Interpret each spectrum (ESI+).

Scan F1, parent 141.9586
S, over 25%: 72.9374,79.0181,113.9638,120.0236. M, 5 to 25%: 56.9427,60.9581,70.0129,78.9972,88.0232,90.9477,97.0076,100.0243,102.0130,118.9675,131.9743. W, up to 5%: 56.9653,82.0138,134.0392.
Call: Mass differences fit CO to 113.9638. RT = 2.4 min

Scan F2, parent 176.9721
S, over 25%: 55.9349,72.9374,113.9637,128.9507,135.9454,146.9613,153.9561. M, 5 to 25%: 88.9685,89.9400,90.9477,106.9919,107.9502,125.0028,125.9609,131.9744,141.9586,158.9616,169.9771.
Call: Reads as inorganic or metal-containing ion. (p = 0.80). RT = 1.6 min

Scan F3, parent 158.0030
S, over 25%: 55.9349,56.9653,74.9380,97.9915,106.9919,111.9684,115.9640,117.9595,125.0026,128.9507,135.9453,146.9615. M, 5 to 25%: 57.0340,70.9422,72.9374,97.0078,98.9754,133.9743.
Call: Reads as inorganic or metal-containing ion. (p = 0.80). RT = 2.0 min

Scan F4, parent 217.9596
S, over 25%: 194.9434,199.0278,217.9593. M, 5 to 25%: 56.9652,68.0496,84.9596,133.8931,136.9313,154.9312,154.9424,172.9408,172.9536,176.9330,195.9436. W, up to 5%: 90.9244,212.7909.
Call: Reads as inorganic or metal-containing ion. (p = 0.65). RT = 1.9 min

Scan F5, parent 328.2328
S, over 25%: 89.0598 [C4H9O2+],133.0861 [C6H13O3+],177.1119 [C8H17O4+],283.1754 [C12H27O7+ (loss of C2H7N)]. M, 5 to 25%: 84.9596,122.8912,208.8824,264.8734,284.1787.
Call: [M+NH4]+ of C14H30O7; best candidate, uncertain: CCOCCOCCOCCOCCOCCOCCO. (p = 0.61). RT = 1.7 min.
Possible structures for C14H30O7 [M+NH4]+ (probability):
CCOCCOCCOCCOCCOCCOCCO (0.61)
something else (0.39)

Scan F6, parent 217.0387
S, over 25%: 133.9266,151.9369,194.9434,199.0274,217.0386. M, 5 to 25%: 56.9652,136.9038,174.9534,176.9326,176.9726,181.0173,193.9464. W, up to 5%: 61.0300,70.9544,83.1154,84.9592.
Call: Reads as inorganic or metal-containing ion. (p = 0.80). RT = 1.9 min

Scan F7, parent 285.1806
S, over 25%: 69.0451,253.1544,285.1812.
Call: Tentative formulas, best first: C14H25N2O4+ 0.89. The first would be C14H24N2O4 as [M+H]+. Assuming C14H25N2O4+: assigned ions: 253.1544 C13H21N2O3+, 69.0451 C3H5N2+. Mass differences fit CH4O to 253.1544. RT = 2.2 min

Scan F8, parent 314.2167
S, over 25%: 59.0496 [C3H7O+],89.0597 [C4H9O2+],103.0753 [C5H11O2+],123.0806 [C8H11O+],133.0858 [C6H13O3+],147.1017 [C7H15O3+],255.0312,273.0414. M, 5 to 25%: 69.0339 [C4H5O+],84.9597,129.0545 [C6H9O3+],151.0763 [C9H11O2+],257.1775,297.1891.
Call: Likely hexaethylene glycol monomethyl ether, COCCOCCOCCOCCOCCOCCO (C13H28O7, [M+NH4]+). (p = 0.75). RT = 2.5 min.
Possible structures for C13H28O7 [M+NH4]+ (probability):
hexaethylene glycol monomethyl ether, COCCOCCOCCOCCOCCOCCO (0.75)
something else (0.25)

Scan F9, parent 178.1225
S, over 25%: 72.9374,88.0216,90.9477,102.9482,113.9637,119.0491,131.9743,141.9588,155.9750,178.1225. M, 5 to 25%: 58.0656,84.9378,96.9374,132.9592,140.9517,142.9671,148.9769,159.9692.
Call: Composition C11H16NO+; not identified further. Some main peaks are unassigned, so the spectrum may be mixed. RT = 1.7 min

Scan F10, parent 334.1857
S, over 25%: 170.1178 [C9H16NO2+]. M, 5 to 25%: 55.0506,69.0340 [C4H5O+],84.9598,97.9297,107.0856 [C8H11+],121.9893,125.0955 [C8H13O+],135.0806 [C9H11O+],142.1227 [C8H16NO+],152.1070 [C9H14NO+],153.0905 [C9H13O2+],310.8094. W, up to 5%: 65.9983 [C3NO+].
Call: Likely formula C15H27NO7 ([M+H]+, ion C15H28NO7+). (p = 0.83). RT = 2.6 min

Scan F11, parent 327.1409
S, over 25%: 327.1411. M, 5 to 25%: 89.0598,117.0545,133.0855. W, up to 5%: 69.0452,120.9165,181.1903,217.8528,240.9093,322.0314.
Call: Low-mass fragments fit 117.0545 C5H9O3+, 89.0598 C4H9O2+, 69.0452 C3H5N2+. RT = 2.5 min

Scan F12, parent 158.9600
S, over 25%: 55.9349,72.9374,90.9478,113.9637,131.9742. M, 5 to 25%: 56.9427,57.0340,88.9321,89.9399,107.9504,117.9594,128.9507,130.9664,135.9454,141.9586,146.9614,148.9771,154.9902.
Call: Reads as inorganic or metal-containing ion. (p = 0.80). RT = 1.8 min

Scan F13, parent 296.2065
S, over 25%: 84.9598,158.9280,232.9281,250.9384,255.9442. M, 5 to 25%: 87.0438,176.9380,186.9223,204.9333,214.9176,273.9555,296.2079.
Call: Reads as inorganic or metal-containing ion. (p = 0.80). RT = 2.3 min

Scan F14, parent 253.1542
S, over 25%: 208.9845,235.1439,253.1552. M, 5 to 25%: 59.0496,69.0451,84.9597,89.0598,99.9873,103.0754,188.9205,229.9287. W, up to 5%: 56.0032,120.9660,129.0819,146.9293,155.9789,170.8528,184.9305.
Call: Mass differences fit H2O to 235.1439. Low-mass fragments fit 103.0754 C5H11O2+, 89.0598 C4H9O2+, 69.0451 C3H5N2+, 59.0496 C3H7O+. RT = 2.2 min

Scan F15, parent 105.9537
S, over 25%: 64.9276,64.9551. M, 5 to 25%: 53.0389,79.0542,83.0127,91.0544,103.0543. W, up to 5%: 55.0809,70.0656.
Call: Reads as inorganic or metal-containing ion. (p = 0.80). RT = 2.3 min

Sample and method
Acquired on: Q Exactive
Sample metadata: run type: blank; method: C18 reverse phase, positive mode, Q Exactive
Study: ONR Primary - plasma
Repository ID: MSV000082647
